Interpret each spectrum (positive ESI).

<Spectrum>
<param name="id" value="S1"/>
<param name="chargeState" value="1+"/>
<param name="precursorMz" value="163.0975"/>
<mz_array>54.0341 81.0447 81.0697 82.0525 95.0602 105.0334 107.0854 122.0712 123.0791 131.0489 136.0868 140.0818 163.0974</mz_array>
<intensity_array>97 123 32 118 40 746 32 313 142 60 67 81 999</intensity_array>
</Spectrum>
The ion is C8H11N4+. Retention 9.4 min.

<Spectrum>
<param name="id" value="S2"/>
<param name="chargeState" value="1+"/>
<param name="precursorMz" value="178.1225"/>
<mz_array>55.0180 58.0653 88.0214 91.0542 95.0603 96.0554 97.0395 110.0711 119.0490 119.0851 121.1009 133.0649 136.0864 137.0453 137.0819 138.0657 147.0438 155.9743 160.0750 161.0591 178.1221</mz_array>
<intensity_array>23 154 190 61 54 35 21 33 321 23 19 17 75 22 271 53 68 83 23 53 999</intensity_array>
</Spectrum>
C11H16NO+; most likely C11H16NO as [M]+. No structure assigned. Retention 9.4 min.

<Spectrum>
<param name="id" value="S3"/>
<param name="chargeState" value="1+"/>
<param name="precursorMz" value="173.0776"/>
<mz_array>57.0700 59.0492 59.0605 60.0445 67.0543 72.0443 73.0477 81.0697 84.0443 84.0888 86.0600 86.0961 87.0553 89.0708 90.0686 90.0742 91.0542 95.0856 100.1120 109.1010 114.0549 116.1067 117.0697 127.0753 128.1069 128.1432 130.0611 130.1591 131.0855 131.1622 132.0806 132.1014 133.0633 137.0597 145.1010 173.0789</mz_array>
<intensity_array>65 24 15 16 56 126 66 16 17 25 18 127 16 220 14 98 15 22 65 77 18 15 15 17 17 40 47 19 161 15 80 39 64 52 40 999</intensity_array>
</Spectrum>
Low-mass fragments fit 114.0549 C5H8NO2+, 59.0492 C3H7O+, 57.0700 C4H9+. Retention 9.4 min.

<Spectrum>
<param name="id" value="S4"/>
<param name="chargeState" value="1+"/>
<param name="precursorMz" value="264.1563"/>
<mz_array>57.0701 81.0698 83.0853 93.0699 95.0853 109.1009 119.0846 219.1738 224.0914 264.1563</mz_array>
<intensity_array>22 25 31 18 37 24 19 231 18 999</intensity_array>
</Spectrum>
Reads as siloxane background ion. A better scan would help confirm this. Retention 9.4 min.

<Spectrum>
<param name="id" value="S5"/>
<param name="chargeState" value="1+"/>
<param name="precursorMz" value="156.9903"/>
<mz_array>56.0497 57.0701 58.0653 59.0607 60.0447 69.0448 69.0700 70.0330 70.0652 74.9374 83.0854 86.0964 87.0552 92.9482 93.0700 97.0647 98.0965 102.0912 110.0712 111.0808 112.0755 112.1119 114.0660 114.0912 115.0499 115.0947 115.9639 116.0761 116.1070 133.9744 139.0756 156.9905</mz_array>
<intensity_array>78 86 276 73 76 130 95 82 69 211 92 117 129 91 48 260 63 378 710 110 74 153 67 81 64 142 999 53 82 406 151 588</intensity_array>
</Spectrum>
Unknown. Retention 9.4 min.

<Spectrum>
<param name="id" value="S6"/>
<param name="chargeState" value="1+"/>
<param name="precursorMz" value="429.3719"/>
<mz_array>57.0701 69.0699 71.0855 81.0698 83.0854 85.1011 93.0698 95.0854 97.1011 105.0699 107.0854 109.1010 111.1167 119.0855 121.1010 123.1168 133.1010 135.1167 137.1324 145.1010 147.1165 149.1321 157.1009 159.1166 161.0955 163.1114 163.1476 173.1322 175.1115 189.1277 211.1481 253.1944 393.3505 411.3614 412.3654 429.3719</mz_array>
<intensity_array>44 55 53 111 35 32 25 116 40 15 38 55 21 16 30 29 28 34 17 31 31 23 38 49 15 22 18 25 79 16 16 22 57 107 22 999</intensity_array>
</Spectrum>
[M+H]+ of C29H48O2; a weak lead is CCC(CCC(C)C1CCC2C3C(=O)C=C4CC(O)CCC4(C)C3CCC12C)C(C)C or something close to it. Class: Steroids and steroid derivatives. Retention 9.5 min.
Peak formulas, by exact mass: m/z 429.3719 C29H49O2+ precursor; m/z 411.3614 C29H47O+ (H2O lost); m/z 393.3505 C29H45+ (2 H2O lost); m/z 211.1481 C16H19+; m/z 189.1277 C13H17O+; m/z 175.1115 C12H15O+; m/z 173.1322 C13H17+; m/z 163.1476 C12H19+; m/z 163.1114 C11H15O+; m/z 161.0955 C11H13O+; m/z 159.1166 C12H15+; m/z 157.1009 C12H13+; m/z 149.1321 C11H17+; m/z 147.1165 C11H15+; m/z 145.1010 C11H13+; m/z 137.1324 C10H17+; m/z 135.1167 C10H15+; m/z 133.1010 C10H13+; m/z 123.1168 C9H15+; m/z 121.1010 C9H13+; m/z 119.0855 C9H11+; m/z 111.1167 C8H15+; m/z 109.1010 C8H13+; m/z 107.0854 C8H11+; m/z 105.0699 C8H9+; m/z 97.1011 C7H13+; m/z 95.0854 C7H11+; m/z 93.0698 C7H9+; m/z 85.1011 C6H13+; m/z 83.0854 C6H11+; m/z 81.0698 C6H9+; m/z 71.0855 C5H11+; m/z 69.0699 C5H9+; m/z 57.0701 C4H9+
Chance of each structure for C29H48O2 [M+H]+: CCC(CCC(C)C1CCC2C3C(=O)C=C4CC(O)CCC4(C)C3CCC12C)C(C)C (0.12); 6alpha-hydroxystigmast-4-en-3-one, CCC(CCC(C)C1CCC2C3CC(O)C4=CC(=O)CCC4(C)C3CCC12C)C(C)C (0.10); CCC(CCC(C)C1CCC2C3C(C=O)=C4CC(O)CCC4(C)C3CCC12C)C(C)C (0.05); not listed (0.73)

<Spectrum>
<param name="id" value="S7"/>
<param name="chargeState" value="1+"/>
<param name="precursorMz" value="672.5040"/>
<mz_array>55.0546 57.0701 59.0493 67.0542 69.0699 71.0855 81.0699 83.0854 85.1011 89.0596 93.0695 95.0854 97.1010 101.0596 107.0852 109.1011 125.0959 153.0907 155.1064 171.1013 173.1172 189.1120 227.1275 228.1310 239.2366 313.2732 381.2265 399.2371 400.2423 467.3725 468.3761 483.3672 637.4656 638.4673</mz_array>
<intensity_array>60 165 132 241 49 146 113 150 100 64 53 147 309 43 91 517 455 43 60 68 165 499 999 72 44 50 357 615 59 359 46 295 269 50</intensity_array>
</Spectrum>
Ion formula probably C37H70NO9+. Retention 9.5 min.
Peak formulas, by exact mass: m/z 637.4656 C37H65O8+ (H2O + NH3 lost); m/z 483.3672 C28H51O6+; m/z 467.3725 C28H51O5+; m/z 399.2371 C21H35O7+; m/z 313.2732 C19H37O3+; m/z 239.2366 C16H31O+; m/z 227.1275 C12H19O4+; m/z 189.1120 C9H17O4+; m/z 173.1172 C9H17O3+; m/z 171.1013 C9H15O3+; m/z 155.1064 C9H15O2+; m/z 153.0907 C9H13O2+; m/z 125.0959 C8H13O+; m/z 109.1011 C8H13+; m/z 107.0852 C8H11+; m/z 101.0596 C5H9O2+; m/z 97.1010 C7H13+; m/z 95.0854 C7H11+; m/z 93.0695 C7H9+; m/z 85.1011 C6H13+; m/z 83.0854 C6H11+; m/z 81.0699 C6H9+; m/z 71.0855 C5H11+; m/z 69.0699 C5H9+; m/z 67.0542 C5H7+; m/z 59.0493 C3H7O+; m/z 57.0701 C4H9+; m/z 55.0546 C4H7+

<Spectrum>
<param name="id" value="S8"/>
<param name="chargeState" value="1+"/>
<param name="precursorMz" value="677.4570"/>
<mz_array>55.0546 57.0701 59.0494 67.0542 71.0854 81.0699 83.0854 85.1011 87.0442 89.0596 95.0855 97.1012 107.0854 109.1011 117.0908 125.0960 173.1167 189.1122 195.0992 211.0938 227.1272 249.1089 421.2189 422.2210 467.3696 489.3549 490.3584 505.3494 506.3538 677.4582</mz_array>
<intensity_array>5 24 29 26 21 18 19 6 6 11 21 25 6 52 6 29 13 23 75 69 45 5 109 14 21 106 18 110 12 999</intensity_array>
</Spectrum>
Ion formula probably C37H66NaO9+. Retention 9.5 min.
Peak formulas, by exact mass: m/z 677.4582 C37H66NaO9+ precursor; m/z 505.3494 C28H50NaO6+; m/z 489.3549 C28H50NaO5+; m/z 467.3696 C26H52NaO5+; m/z 421.2189 C21H34NaO7+; m/z 249.1089 C12H18NaO4+; m/z 227.1272 C12H19O4+; m/z 211.0938 C9H16NaO4+; m/z 195.0992 C9H16NaO3+; m/z 189.1122 C9H17O4+; m/z 173.1167 C9H17O3+; m/z 125.0960 C8H13O+; m/z 117.0908 C6H13O2+; m/z 109.1011 C8H13+; m/z 107.0854 C8H11+; m/z 97.1012 C7H13+; m/z 95.0855 C7H11+; m/z 87.0442 C4H7O2+; m/z 85.1011 C6H13+; m/z 83.0854 C6H11+; m/z 81.0699 C6H9+; m/z 71.0854 C5H11+; m/z 67.0542 C5H7+; m/z 59.0494 C3H7O+; m/z 57.0701 C4H9+; m/z 55.0546 C4H7+

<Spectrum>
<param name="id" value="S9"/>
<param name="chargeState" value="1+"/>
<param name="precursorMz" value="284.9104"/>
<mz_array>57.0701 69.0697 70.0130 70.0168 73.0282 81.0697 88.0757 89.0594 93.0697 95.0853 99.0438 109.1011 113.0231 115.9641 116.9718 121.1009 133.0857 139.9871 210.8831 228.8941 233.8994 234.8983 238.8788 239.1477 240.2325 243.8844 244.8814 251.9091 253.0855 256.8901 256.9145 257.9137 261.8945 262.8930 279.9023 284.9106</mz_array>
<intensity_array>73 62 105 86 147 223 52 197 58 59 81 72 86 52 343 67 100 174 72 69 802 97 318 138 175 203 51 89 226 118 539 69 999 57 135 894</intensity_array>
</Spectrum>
Reads as inorganic or metal-containing ion. Retention 9.5 min.

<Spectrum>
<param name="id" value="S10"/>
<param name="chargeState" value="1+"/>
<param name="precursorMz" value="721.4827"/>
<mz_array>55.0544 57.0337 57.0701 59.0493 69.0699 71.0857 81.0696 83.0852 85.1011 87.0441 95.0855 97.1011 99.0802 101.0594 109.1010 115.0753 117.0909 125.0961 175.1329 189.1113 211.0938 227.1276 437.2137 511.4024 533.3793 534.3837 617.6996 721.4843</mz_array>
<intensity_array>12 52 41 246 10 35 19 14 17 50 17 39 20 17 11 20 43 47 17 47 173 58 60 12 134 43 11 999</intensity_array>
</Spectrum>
Ion formula probably C39H70NaO10+. Retention 9.5 min.
Peak formulas, by exact mass: m/z 721.4843 C39H70NaO10+ precursor; m/z 533.3793 C30H54NaO6+; m/z 437.2137 C21H34NaO8+; m/z 227.1276 C12H19O4+; m/z 211.0938 C9H16NaO4+; m/z 189.1113 C9H17O4+; m/z 175.1329 C9H19O3+; m/z 125.0961 C8H13O+; m/z 117.0909 C6H13O2+; m/z 115.0753 C6H11O2+; m/z 109.1010 C8H13+; m/z 101.0594 C5H9O2+; m/z 99.0802 C6H11O+; m/z 97.1011 C7H13+; m/z 95.0855 C7H11+; m/z 87.0441 C4H7O2+; m/z 85.1011 C6H13+; m/z 83.0852 C6H11+; m/z 81.0696 C6H9+; m/z 71.0857 C5H11+; m/z 69.0699 C5H9+; m/z 59.0493 C3H7O+; m/z 57.0701 C4H9+; m/z 57.0337 C3H5O+; m/z 55.0544 C4H7+

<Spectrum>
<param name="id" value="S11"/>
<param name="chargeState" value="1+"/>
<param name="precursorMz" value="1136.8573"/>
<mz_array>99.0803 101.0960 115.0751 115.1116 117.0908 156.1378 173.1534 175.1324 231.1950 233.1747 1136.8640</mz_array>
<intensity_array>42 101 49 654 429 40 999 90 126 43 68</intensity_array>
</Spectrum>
Low-mass fragments fit 173.1534 C10H21O2+, 117.0908 C6H13O2+, 115.1116 C7H15O+, 101.0960 C6H13O+. Retention 9.5 min.

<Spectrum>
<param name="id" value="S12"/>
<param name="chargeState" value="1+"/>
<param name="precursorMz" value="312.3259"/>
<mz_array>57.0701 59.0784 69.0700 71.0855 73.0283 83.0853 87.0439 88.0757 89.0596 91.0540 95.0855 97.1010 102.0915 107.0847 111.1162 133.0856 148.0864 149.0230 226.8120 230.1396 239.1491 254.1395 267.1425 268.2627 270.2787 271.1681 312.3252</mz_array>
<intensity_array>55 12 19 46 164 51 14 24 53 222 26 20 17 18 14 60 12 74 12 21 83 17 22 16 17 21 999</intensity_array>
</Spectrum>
The ion is C20H42NO+. May be an in-source fragment. Retention 9.5 min.

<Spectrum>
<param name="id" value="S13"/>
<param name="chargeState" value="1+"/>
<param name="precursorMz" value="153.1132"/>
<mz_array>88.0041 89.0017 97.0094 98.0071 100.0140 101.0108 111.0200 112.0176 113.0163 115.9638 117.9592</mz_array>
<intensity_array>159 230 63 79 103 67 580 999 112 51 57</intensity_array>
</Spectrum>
The ion is C7H13N4+. A better scan would help confirm this. Much of the strong signal is not assigned to this ion. Retention 9.6 min.

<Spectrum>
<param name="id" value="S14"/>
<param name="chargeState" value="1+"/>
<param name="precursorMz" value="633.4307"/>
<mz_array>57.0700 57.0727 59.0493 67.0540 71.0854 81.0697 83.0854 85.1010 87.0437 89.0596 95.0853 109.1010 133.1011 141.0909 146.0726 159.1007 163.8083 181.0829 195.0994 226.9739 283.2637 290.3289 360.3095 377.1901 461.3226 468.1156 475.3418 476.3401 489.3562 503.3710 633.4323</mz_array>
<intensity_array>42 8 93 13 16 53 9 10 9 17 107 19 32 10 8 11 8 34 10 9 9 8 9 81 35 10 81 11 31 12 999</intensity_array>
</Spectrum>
Ion formula probably C35H62NaO8+. Another ion of the same compound would help confirm this. Retention 9.6 min.
Peak formulas, by exact mass: m/z 633.4323 C35H62NaO8+ precursor; m/z 489.3562 C30H49O5+; m/z 475.3418 C29H47O5+; m/z 461.3226 C26H46NaO5+; m/z 283.2637 C18H35O2+; m/z 195.0994 C9H16NaO3+; m/z 181.0829 C8H14NaO3+; m/z 159.1007 C8H15O3+; m/z 141.0909 C8H13O2+; m/z 133.1011 C10H13+; m/z 109.1010 C8H13+; m/z 95.0853 C7H11+; m/z 87.0437 C4H7O2+; m/z 85.1010 C6H13+; m/z 83.0854 C6H11+; m/z 81.0697 C6H9+; m/z 71.0854 C5H11+; m/z 67.0540 C5H7+; m/z 59.0493 C3H7O+; m/z 57.0700 C4H9+

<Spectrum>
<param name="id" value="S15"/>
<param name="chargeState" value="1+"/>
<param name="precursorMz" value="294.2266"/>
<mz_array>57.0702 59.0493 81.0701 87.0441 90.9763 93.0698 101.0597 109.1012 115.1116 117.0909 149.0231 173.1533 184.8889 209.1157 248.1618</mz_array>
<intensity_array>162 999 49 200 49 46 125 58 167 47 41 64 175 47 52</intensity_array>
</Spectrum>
Ion formula probably C14H32NO5+. Retention 9.6 min.
Peak formulas, by exact mass: m/z 173.1533 C10H21O2+; m/z 117.0909 C6H13O2+; m/z 115.1116 C7H15O+; m/z 109.1012 C8H13+; m/z 101.0597 C5H9O2+; m/z 93.0698 C7H9+; m/z 87.0441 C4H7O2+; m/z 81.0701 C6H9+; m/z 59.0493 C3H7O+; m/z 57.0702 C4H9+

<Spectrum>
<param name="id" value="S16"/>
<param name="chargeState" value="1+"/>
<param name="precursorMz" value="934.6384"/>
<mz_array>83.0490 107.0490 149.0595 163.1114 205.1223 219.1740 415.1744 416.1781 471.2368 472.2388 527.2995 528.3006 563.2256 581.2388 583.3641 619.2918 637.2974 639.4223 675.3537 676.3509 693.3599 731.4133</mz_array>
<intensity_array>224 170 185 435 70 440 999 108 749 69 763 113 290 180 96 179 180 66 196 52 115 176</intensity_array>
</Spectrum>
[M+NH4]+ of C56H84O10, probably CC(C)(C)c1cc(CCC(=O)OCC(CO)(COC(=O)CCc2cc(C(C)(C)C)c(O)c(C(C)(C)C)c2)COC(=O)CCc2cc(C(C)(C)C)c(O)c(C(C)(C)C)c2)cc(C(C)(C)C)c1O. Retention 9.6 min.
Peak formulas, by exact mass: m/z 581.2388 C32H37O10+; m/z 527.2995 C31H43O7+; m/z 471.2368 C27H35O7+; m/z 415.1744 C23H27O7+; m/z 219.1740 C15H23O+ (*Cc1cc(C(C)(C)C)c(O)c(C(C)(C)C)c1); m/z 205.1223 C13H17O2+; m/z 163.1114 C11H15O+; m/z 149.0595 C9H9O2+; m/z 107.0490 C7H7O+ hydroxybenzyl; m/z 83.0490 C5H7O+
Chance of each structure for C56H84O10 [M+NH4]+: CC(C)(C)c1cc(CCC(=O)OCC(CO)(COC(=O)CCc2cc(C(C)(C)C)c(O)c(C(C)(C)C)c2)COC(=O)CCc2cc(C(C)(C)C)c(O)c(C(C)(C)C)c2)cc(C(C)(C)C)c1O (0.75); not listed (0.25)

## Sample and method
Source given for the study: built environment
MS platform: Q Exactive
Material: metal surface swab
Setting: office building
Extract: 50% ethanol
Surface location: water_fountain
Method: C18 positive ESI Q Exactive Plus
Project: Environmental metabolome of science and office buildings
Tags: built environment
Repository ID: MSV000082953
